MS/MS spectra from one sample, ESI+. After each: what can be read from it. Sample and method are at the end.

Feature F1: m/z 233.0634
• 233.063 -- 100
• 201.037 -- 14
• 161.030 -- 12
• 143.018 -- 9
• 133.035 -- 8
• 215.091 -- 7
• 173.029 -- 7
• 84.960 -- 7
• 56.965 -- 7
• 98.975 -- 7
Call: Likely formula C7H14O7 ([M+Na]+, ion C7H14NaO7+). It comes off at 0.3 min.

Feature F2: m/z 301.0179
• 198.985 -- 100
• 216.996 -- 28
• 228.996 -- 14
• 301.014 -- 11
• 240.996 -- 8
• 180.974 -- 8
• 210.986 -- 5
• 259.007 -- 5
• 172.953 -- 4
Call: Candidate ion formulas, none certain: C7H10KN4O7+ 0.08. It comes off at 0.3 min.

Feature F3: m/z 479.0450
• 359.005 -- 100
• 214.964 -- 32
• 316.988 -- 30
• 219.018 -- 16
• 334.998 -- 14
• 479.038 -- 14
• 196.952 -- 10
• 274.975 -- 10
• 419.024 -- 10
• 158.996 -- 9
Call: Reads as inorganic or metal-containing ion. This scan alone may not settle the call. Confidence 0.60. It comes off at 0.3 min.

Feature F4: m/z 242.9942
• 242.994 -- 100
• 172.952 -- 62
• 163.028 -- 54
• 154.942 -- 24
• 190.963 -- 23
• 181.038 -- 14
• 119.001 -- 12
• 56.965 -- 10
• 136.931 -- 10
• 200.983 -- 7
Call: Reads as calcium adduct ion (CaC5H12O6Cl+). Confidence 0.77. It comes off at 0.3 min.

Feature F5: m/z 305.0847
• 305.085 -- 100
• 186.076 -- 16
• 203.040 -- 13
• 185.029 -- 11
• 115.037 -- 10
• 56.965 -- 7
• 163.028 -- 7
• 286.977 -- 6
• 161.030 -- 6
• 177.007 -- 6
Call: Ion formula probably C10H18NaO9+. This scan alone may not settle the call. It comes off at 0.4 min.

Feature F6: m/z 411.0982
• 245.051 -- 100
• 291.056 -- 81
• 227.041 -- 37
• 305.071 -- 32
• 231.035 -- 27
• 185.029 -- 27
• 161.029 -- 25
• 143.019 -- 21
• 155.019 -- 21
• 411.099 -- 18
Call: Neutral losses: C6H12O6 to 231.035. It comes off at 0.3 min.

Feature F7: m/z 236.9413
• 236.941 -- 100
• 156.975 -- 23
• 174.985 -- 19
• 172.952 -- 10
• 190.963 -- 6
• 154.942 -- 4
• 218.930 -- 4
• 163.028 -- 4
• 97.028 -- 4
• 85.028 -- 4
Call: Neutral losses: H2O to 218.930, HPO3 to 156.975. It comes off at 0.4 min.

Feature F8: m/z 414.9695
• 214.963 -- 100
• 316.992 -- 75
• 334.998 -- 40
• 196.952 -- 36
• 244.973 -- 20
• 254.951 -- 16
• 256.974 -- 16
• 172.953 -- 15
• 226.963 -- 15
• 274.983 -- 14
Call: Reads as inorganic or metal-containing ion. Confidence 0.80. It comes off at 0.4 min.

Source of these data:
Organism: Homo sapiens
Mass spectrometer: Q Exactive
Treatment: bacteriophage therapy with antibiotics
Clinical group: Staphylococcus aureus device infection
Method: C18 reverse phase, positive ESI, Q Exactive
Material: nasal cavity swab
Time: day 8
Extract: ethanol-water (1:1)
Data set: Bacteriophage
Accession: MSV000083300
